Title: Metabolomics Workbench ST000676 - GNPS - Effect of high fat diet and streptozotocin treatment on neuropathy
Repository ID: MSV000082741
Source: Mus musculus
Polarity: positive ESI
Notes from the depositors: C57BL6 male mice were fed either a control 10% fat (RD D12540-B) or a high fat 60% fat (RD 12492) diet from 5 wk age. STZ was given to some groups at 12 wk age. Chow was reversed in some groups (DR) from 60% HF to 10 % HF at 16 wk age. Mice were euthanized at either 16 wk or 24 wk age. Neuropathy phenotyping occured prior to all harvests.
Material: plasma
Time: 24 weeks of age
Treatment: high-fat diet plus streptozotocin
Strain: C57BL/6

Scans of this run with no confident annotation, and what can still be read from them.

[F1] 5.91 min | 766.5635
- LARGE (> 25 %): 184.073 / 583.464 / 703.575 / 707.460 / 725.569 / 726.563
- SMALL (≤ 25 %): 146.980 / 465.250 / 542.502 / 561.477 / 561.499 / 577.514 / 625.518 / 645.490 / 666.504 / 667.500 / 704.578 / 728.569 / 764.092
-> Ion formula C40H81NO10P+; adduct and structure open. This scan alone may not settle the call.

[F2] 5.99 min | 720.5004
- LARGE (> 25 %): 385.273 / 720.493 [C41H71NO7P+ precursor]
- SMALL (≤ 25 %): 184.073 [C5H15NO4P+] / 238.253 [C16H32N+] / 251.240 / 256.263 [C16H34NO+] / 313.147 / 336.229 / 508.293 [C28H45O6P+•] / 540.524 / 557.508 / 558.529 / 579.481 / 579.508 / 616.172 / 616.212 / 660.159 / 674.212 / 674.252
-> Tentatively the lipid PE O-36:7 (C41H70NO7P, [M+H]+).

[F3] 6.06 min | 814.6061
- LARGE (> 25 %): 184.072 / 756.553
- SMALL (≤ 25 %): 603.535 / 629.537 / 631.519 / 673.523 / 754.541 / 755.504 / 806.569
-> Tentative composition C47H86NNaO6P+. Another ion of the same compound would help confirm this.

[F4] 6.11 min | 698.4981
- LARGE (> 25 %): 681.474 [C42H65O7+ loss of NH3] / 698.501 [C42H68NO7+ precursor]
- SMALL (≤ 25 %): 119.086 [C9H11+] / 413.330 / 547.403
-> Tentative composition C42H68NO7+.
Chance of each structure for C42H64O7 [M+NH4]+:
  CCCCCCCCCCCCCCCCCC(=O)OCC(O)C1OC(c2ccc(C)c(C)c2)OC2COC(c3ccc(C)c(C)c3)OC21: 0.14
  other: 0.86

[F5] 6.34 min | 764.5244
- LARGE (> 25 %): 579.535 [C37H71O4+] / 623.504 [C41H67O4+] / 764.527 [C43H75NO8P+ precursor]
-> Tentative composition C43H75NO8P+. Likely class: Glycerophospholipids. This scan alone may not settle the call.

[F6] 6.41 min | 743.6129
- LARGE (> 25 %): 184.072 [C5H15NO4P+] / 602.509 / 743.605 [C42H84N2O6P+ precursor]
- SMALL (≤ 25 %): 314.273 / 600.506 / 601.511 / 725.572
-> Likely the lipid SM 37:2;O2 (C42H83N2O6P, [M+H]+). This scan alone may not settle the call.

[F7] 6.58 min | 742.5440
- LARGE (> 25 %): 184.073 [C5H15NO4P+] / 601.520 [C39H69O4+]
- SMALL (≤ 25 %): 502.331 [C26H49NO6P+] / 740.204
-> Tentative composition C41H77NO8P+. Likely class: Glycerophospholipids.

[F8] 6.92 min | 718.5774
- LARGE (> 25 %): 718.576 [C40H81NO7P+ precursor]
- SMALL (≤ 25 %): 184.073 [C5H15NO4P+] / 478.330 / 577.516 [C37H69O4+]
-> Likely the lipid PC O-32:1 (C40H80NO7P, [M+H]+).

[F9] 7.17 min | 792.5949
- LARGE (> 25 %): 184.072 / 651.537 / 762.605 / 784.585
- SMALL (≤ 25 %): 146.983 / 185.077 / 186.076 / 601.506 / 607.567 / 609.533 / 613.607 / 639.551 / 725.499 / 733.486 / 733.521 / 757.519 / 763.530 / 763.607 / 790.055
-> Tentative composition C46H83NO7P+.

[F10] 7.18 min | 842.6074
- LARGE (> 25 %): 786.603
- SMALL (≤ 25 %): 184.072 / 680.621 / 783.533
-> Tentative composition C48H86NNaO7P+. Another ion of the same compound would help confirm this.

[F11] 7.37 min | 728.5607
- LARGE (> 25 %): 337.274 [C21H37O3+] / 392.293 / 728.560 [C41H79NO7P+ precursor]
- SMALL (≤ 25 %): 294.312 / 307.299 / 460.284 [C23H43NO6P+] / 587.541 [C39H71O3+] / 710.553
-> Tentatively the lipid PE O-36:3 (C41H78NO7P, [M+H]+).

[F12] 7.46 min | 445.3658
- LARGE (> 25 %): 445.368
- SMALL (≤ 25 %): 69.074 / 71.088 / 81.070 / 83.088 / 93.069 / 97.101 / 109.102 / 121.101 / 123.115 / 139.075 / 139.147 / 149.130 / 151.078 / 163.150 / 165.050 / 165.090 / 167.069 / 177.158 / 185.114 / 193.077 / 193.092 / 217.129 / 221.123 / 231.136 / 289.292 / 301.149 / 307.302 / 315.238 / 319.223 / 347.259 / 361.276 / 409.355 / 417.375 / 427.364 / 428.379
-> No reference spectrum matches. Formula: undetermined. By mass alone: 139.147 C10H19+, 121.101 C9H13+, 97.101 C7H13+, 81.070 C6H9+.

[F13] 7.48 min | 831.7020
- LARGE (> 25 %): 773.657 [C44H90N2O6P+ loss of C3H6O] / 831.698 [C47H96N2O7P+ precursor]
- SMALL (≤ 25 %): 184.072 [C5H15NO4P+]
-> Likely the lipid SM 42:1;O3 (C47H95N2O7P, [M+H]+). This scan alone may not settle the call.

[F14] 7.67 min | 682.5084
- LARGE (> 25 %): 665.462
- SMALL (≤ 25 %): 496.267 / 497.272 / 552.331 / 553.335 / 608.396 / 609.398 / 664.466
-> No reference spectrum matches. Ranked ion formulas (unconfirmed): C42H68NO6+ 0.19.

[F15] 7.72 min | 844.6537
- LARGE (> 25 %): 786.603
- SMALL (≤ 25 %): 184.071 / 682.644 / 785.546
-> Tentative composition C49H92NNaO6P+. Another ion of the same compound would help confirm this. Some main peaks are unassigned, so the spectrum may be mixed.

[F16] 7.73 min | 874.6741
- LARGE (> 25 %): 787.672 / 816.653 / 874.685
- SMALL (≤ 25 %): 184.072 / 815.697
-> Tentative composition C52H93NO7P+.
